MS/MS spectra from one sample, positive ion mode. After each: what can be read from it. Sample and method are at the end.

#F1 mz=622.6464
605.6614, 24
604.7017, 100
Best ion formula, uncertain: C41H84NO2+. This scan alone may not settle the call. Eluted at 3812 s.

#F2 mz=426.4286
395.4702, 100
Best ion formula, uncertain: C27H56NO2+. Much of the strong signal is not assigned to this ion. Eluted at 3817 s.

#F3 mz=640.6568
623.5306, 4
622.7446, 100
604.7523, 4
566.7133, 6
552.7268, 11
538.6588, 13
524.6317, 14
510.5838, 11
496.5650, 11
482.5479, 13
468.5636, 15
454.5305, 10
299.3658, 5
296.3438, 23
Reads as inorganic or metal-containing ion. Eluted at 3818 s.

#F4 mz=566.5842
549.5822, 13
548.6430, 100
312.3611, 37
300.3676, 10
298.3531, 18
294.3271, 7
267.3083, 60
Best ion formula, uncertain: C37H76NO2+. Eluted at 3820 s.

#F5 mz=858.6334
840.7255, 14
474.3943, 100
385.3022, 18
The ion is C51H89NO7P+. Likely class: Glycerophospholipids. This scan alone may not settle the call. Eluted at 3821 s.
Annotated peaks: 474.3943: C30H52NO3+

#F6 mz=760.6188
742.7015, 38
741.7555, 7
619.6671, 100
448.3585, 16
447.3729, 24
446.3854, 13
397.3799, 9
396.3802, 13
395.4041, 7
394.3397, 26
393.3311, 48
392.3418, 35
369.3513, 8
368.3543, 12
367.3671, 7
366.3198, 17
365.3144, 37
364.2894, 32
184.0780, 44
Best ion formula, uncertain: C43H87NO7P+. This scan alone may not settle the call. Eluted at 3824 s.

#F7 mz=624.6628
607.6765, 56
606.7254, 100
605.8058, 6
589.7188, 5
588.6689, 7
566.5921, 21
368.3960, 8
The ion is C41H86NO2+. This scan alone may not settle the call. Eluted at 3827 s.

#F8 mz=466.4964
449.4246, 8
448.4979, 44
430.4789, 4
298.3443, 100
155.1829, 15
Best ion formula, uncertain: C31H64NO+. Eluted at 3828 s.

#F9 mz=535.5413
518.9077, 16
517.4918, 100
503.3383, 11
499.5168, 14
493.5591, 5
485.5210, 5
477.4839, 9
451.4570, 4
Best ion formula, uncertain: C36H71O2+. This scan alone may not settle the call. Eluted at 3830 s.

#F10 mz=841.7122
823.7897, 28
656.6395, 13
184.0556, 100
Best ion formula, uncertain: C49H98N2O6P+. This scan alone may not settle the call. Much of the strong signal is not assigned to this ion. Eluted at 3833 s.

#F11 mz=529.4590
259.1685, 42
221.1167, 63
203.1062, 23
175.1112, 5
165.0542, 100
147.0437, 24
[M+H]+ of C35H60O3; a weak lead is CCCCCCCCCCCCCCCCCCOC(=O)C=Cc1cc(C(C)(C)C)c(O)c(C(C)(C)C)c1 or something close to it. Eluted at 3845 s.
Annotated peaks: 147.0437: C9H7O2+ | 165.0542: C9H9O3+ | 175.1112: C12H15O+ | 203.1062: C13H15O2+ | 221.1167: C13H17O3+ | 259.1685: C17H23O2+
Ranked candidates for C35H60O3 [M+H]+: CCCCCCCCCCCCCCCCCCOC(=O)C=Cc1cc(C(C)(C)C)c(O)c(C(C)(C)C)c1: 70% | not listed: 30%

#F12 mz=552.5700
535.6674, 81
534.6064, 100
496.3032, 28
Best ion formula, uncertain: C36H74NO2+. Eluted at 3856 s.

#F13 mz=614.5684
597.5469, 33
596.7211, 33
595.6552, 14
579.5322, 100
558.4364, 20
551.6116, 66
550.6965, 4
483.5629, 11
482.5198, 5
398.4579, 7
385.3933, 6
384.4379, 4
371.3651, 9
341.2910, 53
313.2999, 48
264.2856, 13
Best ion formula, uncertain: C37H76NO5+. Eluted at 3857 s.

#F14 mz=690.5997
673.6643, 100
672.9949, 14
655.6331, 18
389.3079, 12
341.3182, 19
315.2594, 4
Reads as inorganic or metal-containing ion. Eluted at 3861 s.

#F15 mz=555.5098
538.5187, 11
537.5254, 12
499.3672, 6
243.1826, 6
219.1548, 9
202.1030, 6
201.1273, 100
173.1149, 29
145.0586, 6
Candidate ion formulas, none certain: C38H67O2+, score 0.16. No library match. Eluted at 3865 s.

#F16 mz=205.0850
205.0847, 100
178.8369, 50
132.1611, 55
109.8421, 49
Best ion formula, uncertain: C12H13O3+. Eluted at 3866 s.

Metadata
Source: Homo sapiens
MS platform: LTQ Orbitrap Velos
Preparation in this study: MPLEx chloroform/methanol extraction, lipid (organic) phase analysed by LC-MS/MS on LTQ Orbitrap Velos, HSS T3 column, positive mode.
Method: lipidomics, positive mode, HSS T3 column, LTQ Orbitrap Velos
Extract: MPLEx chloroform phase (lipids)
Treatment: mock infection
Material: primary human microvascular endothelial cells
Time: 0 h
Project: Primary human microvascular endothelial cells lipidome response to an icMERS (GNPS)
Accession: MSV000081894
